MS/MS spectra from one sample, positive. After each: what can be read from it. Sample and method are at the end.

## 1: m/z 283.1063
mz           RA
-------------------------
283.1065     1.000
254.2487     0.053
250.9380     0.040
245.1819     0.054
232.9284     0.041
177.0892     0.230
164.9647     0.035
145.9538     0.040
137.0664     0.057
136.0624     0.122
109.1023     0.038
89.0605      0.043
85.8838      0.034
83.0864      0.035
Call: Tentative composition C14H16N2NaO3+. Retention 10.7 min.

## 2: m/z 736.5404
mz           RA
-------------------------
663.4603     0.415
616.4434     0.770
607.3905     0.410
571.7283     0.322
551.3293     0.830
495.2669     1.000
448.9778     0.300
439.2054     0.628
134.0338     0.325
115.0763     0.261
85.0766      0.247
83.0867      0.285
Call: Fragments with one fitting formula: 115.0763 C6H11O2+, 85.0766 C4H9N2+. No formula scored well. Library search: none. Retention 9.6 min.

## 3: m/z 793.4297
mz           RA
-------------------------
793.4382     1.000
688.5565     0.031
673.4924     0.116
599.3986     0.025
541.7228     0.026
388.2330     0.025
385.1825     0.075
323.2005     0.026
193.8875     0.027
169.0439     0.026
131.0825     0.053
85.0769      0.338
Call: Fragments with one fitting formula: 131.0825 C5H11N2O2+, 85.0769 C4H9N2+. No formula scored well. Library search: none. Retention 9.8 min.

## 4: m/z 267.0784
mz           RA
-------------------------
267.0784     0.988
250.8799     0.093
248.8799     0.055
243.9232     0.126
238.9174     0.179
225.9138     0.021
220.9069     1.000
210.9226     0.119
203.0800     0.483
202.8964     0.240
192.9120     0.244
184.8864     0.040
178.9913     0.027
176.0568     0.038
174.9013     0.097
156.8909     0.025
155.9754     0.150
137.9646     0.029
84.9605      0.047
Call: Composition C10H16N2NaO3S+; not identified further. Another ion of the same compound would help confirm this. Some main peaks are unassigned, so the spectrum may be mixed. Retention 9.9 min.

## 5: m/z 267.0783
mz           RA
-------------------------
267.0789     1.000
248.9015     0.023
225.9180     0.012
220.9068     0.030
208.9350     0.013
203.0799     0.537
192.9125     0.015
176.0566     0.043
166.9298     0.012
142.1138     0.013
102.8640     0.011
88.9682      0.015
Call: Tentative composition C10H16N2NaO3S+. Confidence 0.66. Retention 10.7 min.
Fragment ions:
  203.0799 C9H12N2NaO2+ (loss of CH4OS)
  267.0789 precursor
Possible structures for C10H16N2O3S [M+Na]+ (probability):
  Cyclo(L-Pro-OMet), C[S+]([O-])CCC1NC(=O)C2CCCN2C1=O 0.25
  other 0.75

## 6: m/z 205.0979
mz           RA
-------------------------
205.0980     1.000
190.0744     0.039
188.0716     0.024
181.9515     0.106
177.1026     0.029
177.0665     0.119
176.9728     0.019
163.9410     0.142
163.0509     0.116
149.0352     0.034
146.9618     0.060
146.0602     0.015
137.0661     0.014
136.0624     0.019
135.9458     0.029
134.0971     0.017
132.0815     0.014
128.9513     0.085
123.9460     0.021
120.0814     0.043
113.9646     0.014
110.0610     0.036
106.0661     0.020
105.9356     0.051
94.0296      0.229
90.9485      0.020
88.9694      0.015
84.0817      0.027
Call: Tentative composition C11H13N2O2+. Confidence 0.74. Retention 10.5 min.
Fragment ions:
  84.0817 C5H10N+
  94.0296 C5H4NO+
  106.0661 C7H8N+ (loss of C4H5NO2)
  110.0610 C6H8NO+ (loss of C5H5NO)
  120.0814 C8H10N+ (loss of C3H3NO2)
  132.0815 C9H10N+ (loss of C2H3NO2)
  134.0971 C9H12N+ (loss of C2HNO2)
  146.0602 C9H8NO+ (loss of C2H5NO)
  149.0352 C7H5N2O2+ (loss of C4H8)
  163.0509 C8H7N2O2+ (loss of C3H6)
  177.0665 C9H9N2O2+ (loss of C2H4)
  177.1026 C10H13N2O+ (loss of CO)
  188.0716 C11H10NO2+ (loss of NH3)
  190.0744 C10H10N2O2+•
  205.0980 precursor

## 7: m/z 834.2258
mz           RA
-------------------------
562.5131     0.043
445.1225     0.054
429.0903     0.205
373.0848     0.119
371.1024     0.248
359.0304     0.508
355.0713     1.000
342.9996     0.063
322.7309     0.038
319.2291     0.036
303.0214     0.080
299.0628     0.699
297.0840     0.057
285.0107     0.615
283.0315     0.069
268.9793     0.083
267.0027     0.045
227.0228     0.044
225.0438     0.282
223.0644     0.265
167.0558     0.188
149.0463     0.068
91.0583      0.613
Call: Reads as siloxane background ion. Confidence 0.95. Retention 9.8 min.

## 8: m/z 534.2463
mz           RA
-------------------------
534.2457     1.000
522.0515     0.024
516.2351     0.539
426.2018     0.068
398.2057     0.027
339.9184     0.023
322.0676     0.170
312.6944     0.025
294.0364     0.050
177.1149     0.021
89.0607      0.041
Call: Neutral losses: H2O to 516.2351. Fragments with one fitting formula: 89.0607 C4H9O2+. Ranked ion formulas (unconfirmed): C26H36N3O9+ (77% of fragment height). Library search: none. Retention 9.8 min.

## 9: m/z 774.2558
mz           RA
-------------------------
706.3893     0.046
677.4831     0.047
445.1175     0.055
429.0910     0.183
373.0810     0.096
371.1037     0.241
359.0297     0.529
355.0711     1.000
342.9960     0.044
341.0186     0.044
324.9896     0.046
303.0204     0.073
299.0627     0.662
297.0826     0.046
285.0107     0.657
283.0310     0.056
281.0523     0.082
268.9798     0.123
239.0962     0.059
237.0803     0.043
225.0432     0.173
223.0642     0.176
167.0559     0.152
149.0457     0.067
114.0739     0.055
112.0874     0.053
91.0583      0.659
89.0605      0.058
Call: Reads as siloxane background ion. Confidence 0.95. Retention 9.8 min.

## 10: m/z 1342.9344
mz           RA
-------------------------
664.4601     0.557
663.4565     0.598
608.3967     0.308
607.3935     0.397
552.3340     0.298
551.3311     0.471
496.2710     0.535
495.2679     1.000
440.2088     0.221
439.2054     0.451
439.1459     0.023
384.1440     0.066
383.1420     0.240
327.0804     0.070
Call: Composition C84H130NO8P2+; not identified further. Another ion of the same compound would help confirm this. Some main peaks are unassigned, so the spectrum may be mixed. Retention 9.7 min.

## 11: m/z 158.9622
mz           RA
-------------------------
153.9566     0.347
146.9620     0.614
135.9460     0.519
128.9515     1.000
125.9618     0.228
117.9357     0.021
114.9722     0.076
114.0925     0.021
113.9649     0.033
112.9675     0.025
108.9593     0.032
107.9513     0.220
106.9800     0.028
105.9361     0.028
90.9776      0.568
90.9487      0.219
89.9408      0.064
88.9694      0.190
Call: Reads as inorganic or metal-containing ion. Confidence 0.80. Retention 10.8 min.

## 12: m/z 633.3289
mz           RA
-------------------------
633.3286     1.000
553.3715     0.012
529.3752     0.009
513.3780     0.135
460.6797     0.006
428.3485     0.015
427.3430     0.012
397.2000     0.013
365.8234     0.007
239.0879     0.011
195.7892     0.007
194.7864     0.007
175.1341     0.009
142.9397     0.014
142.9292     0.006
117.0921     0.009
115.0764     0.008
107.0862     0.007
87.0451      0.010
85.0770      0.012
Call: Fragments with one fitting formula: 117.0921 C6H13O2+, 115.0764 C6H11O2+, 107.0862 C8H11+, 87.0451 C4H7O2+, 85.0770 C4H9N2+. No formula scored well. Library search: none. Retention 9.5 min.

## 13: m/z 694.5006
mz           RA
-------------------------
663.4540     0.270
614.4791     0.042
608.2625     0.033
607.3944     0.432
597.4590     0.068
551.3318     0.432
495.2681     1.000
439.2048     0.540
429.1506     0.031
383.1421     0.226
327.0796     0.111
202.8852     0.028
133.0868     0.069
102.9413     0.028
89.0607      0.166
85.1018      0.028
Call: Fragments with one fitting formula: 133.0868 C6H13O3+, 89.0607 C4H9O2+. No formula scored well. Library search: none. Retention 9.7 min.

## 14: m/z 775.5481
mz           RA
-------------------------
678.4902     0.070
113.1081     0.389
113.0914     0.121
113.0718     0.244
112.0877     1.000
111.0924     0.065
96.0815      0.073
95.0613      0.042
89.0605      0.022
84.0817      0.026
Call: Fragments with one fitting formula: 113.1081 C6H13N2+, 113.0718 C5H9N2O+, 112.0877 C5H10N3+, 111.0924 C6H11N2+, 96.0815 C6H10N+. No formula scored well. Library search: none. Retention 9.6 min.

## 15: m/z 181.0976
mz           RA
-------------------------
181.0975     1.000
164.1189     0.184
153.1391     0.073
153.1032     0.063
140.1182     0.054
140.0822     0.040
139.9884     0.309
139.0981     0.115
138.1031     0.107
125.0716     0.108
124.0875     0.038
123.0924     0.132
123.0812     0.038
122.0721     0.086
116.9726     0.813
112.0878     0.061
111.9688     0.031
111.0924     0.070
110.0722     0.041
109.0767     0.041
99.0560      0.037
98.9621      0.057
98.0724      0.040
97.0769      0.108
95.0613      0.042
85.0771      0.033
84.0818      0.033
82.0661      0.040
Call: Tentative composition C9H13N2O2+. May be an in-source fragment. Retention 9.5 min.

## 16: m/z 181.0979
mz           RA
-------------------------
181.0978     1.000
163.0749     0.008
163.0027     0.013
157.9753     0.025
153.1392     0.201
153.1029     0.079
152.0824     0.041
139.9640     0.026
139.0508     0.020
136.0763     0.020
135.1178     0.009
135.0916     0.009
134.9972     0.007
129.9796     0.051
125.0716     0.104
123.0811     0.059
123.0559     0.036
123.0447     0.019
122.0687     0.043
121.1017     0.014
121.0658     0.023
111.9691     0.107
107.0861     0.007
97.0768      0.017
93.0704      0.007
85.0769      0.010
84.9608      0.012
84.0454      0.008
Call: Tentative composition C9H13N2O2+. This spectrum alone may not be enough to confirm it. Retention 10.6 min.

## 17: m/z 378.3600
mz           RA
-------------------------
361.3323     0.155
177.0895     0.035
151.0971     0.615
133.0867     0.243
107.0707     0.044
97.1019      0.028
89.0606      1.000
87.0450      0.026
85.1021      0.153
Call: [M+NH4]+ of C21H44O4; a weak lead is 2-[2-(2-pentadecoxyethoxy)ethoxy]ethanol, CCCCCCCCCCCCCCCOCCOCCOCCO or something close to it. Class: Organooxygen compounds. Confidence 0.53. Retention 9.5 min.
Fragment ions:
  85.1021 C6H13+
  107.0707 C4H11O3+
  151.0971 C6H15O4+
  361.3323 C21H45O4+ (loss of NH3)
Possible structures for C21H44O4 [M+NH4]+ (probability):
  2-[2-(2-pentadecoxyethoxy)ethoxy]ethanol, CCCCCCCCCCCCCCCOCCOCCOCCO 0.39
  other 0.61

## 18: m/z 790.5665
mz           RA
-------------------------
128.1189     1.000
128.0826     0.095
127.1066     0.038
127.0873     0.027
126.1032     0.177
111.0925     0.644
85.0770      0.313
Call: Fragments with one fitting formula: 128.1189 C6H14N3+, 128.0826 C5H10N3O+, 126.1032 C6H12N3+, 111.0925 C6H11N2+, 85.0770 C4H9N2+. No formula scored well. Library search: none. Retention 9.6 min.

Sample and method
The study covers: Epicoccum, Bacillus
Instrument: Q Exactive
Preparation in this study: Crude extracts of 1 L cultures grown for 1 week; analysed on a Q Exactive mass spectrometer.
Material: crude extract of culture
Time: 1 week
Dataset: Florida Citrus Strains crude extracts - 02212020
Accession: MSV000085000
